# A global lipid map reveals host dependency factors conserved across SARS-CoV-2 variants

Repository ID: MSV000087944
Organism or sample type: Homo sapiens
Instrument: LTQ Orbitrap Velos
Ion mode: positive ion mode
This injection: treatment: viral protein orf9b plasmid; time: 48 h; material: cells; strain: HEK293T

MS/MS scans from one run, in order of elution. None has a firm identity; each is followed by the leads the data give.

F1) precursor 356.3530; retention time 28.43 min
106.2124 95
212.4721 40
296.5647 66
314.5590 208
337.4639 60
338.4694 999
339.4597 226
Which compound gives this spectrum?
Ion formula C22H46NO2+; adduct and structure open. Some main peaks are unassigned, so the spectrum may be mixed.

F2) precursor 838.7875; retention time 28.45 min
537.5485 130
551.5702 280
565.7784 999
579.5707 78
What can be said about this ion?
Best ion formula, uncertain: C52H104NO6+.

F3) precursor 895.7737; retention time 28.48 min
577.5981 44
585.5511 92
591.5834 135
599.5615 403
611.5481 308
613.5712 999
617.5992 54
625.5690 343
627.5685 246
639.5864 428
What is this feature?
Ion formula C56H104NaO6+; adduct and structure open. This scan alone may not settle the call.

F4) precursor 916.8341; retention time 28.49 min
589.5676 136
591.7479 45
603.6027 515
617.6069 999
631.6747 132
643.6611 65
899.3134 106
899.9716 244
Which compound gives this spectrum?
Best ion formula, uncertain: C58H110NO6+.

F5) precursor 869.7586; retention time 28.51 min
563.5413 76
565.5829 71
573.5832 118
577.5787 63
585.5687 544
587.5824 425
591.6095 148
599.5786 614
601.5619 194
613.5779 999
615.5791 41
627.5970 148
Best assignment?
Likely formula C56H100O6 ([M+H]+, ion C56H101O6+). This scan alone may not settle the call. Estimated probability 0.71.
Peaks: 613.5779 = C38H77O5+; 599.5786 = C41H75O2+; 591.6095 = C40H79O2+; 563.5413 = C37H71O3+

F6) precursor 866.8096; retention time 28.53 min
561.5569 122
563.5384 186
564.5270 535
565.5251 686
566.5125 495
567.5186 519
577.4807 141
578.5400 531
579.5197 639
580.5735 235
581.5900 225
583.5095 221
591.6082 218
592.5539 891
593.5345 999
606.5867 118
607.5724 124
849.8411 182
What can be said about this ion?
Best ion formula, uncertain: C54H106NO6+. What was isolated is the M+2 isotope of that ion.

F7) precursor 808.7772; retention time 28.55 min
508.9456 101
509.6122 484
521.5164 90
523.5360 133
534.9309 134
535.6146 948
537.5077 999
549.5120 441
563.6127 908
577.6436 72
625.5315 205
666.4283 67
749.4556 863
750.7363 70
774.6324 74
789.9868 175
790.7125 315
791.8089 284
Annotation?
Best ion formula, uncertain: C51H102NO5+.

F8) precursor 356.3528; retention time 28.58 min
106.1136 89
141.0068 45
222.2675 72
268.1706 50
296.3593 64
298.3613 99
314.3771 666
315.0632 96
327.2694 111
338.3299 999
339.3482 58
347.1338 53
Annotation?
Ion formula C22H46NO2+; adduct and structure open. Some main peaks are unassigned, so the spectrum may be mixed.

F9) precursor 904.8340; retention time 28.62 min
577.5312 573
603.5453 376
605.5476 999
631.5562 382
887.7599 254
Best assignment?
Best ion formula, uncertain: C57H110NO6+.

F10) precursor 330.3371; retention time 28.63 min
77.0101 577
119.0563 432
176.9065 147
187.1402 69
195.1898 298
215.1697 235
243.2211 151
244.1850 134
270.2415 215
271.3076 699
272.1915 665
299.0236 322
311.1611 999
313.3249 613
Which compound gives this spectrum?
Ion formula C20H44NO2+; adduct and structure open. Some main peaks are unassigned, so the spectrum may be mixed.

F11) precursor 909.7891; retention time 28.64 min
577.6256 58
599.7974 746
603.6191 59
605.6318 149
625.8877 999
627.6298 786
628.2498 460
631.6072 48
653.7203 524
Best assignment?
Ion formula C57H106NaO6+; adduct and structure open. This scan alone may not settle the call.

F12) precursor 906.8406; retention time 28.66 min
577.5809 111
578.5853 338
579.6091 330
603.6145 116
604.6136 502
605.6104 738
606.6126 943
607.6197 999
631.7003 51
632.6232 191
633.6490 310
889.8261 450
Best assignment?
Best ion formula, uncertain: C57H110NO6+. What was isolated is the M+2 isotope of that ion.

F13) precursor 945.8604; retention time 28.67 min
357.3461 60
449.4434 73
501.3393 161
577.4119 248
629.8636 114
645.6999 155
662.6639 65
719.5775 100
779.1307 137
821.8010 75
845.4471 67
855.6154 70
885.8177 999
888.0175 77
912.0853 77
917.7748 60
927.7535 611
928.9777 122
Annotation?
Best ion formula, uncertain: C59H113N2O6+. Another ion of the same compound would help confirm this.

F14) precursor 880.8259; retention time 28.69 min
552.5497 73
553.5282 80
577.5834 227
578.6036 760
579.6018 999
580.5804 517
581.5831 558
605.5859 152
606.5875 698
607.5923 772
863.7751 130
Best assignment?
Best ion formula, uncertain: C55H108NO6+. What was isolated is the M+2 isotope of that ion.

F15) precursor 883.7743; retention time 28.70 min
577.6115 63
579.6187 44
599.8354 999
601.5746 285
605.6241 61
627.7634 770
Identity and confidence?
Ion formula C55H104NaO6+; adduct and structure open. This scan alone may not settle the call.

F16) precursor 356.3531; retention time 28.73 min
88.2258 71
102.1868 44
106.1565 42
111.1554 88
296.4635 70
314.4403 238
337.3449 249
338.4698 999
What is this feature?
Ion formula C22H46NO2+; adduct and structure open. This scan alone may not settle the call. Some main peaks are unassigned, so the spectrum may be mixed.

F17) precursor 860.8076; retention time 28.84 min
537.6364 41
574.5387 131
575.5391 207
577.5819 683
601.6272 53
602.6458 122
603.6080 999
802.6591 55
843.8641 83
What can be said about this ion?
Best ion formula, uncertain: C55H106NO5+. This scan alone may not settle the call. Estimated probability 0.81.
Peaks: 603.6080 = C41H79O2+; 575.5391 = C38H71O3+

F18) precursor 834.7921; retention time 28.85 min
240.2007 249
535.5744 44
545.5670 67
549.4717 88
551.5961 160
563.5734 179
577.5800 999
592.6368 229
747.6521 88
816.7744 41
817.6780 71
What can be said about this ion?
Likely formula C53H103NO5 ([M+H]+, ion C53H104NO5+). Estimated probability 0.78.
Peaks: 545.5670 = C38H73O+
Chance of each structure for C53H103NO5 [M+H]+: 10% CCCCCC=CCCCCCCCC(=O)OCCCCCCCCCCCCCCCCCCCCCC(=O)NC(CO)C(O)CCCCCCCCCCCCC; 10% CCCCCC=CCCCCCCCC(=O)OCCCCCCCCCCCCCCCCCCCCCCCC(=O)NC(CO)C(O)CCCCCCCCCCC; 9% CCCCCC=CCCCCCCCC(=O)OCCCCCCCCCCCCCC(=O)NC(CO)C(O)CCCCCCCCCCCCCCCCCCCCC; 9% CCCCCC=CCCCCCCCC(=O)OCCCCCCCCCCCCCCCCCCCCCCC(=O)NC(CO)C(O)CCCCCCCCCCCC; 8% CCCCCC=CCCCCCCCC(=O)OCCCCCCCCCCCCC(=O)NC(CO)C(O)CCCCCCCCCCCCCCCCCCCCCC; 54% other

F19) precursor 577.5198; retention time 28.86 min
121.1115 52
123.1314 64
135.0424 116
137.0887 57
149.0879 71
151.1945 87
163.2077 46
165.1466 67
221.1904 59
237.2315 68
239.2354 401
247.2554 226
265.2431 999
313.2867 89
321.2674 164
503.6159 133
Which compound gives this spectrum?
Best ion formula, uncertain: C37H69O4+. This scan alone may not settle the call. Some main peaks are unassigned, so the spectrum may be mixed.

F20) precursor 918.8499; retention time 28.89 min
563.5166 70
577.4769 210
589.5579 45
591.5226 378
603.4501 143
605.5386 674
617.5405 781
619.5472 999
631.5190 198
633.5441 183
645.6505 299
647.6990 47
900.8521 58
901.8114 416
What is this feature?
Best ion formula, uncertain: C58H112NO6+.

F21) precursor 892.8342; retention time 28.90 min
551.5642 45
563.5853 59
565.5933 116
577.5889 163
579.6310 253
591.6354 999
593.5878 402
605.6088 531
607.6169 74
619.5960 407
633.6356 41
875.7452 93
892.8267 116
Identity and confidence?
Best ion formula, uncertain: C56H110NO6+. This scan alone may not settle the call.

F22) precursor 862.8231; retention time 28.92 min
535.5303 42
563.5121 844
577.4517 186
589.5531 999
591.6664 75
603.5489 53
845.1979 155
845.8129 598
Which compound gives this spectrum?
Best ion formula, uncertain: C55H108NO5+.

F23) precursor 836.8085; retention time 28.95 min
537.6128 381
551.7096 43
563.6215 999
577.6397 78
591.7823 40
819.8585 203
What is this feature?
Best ion formula, uncertain: C53H106NO5+.

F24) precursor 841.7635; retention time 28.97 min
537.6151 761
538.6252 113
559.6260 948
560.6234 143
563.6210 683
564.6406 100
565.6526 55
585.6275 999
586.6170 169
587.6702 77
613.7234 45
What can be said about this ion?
Best ion formula, uncertain: C53H102NaO5+. Another ion of the same compound would help confirm this.

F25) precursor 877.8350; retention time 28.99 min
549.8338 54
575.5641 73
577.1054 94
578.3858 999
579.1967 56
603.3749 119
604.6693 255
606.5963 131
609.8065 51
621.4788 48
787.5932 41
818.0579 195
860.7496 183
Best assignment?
Best ion formula, uncertain: C55H109N2O5+. This scan alone may not settle the call. Some main peaks are unassigned, so the spectrum may be mixed.
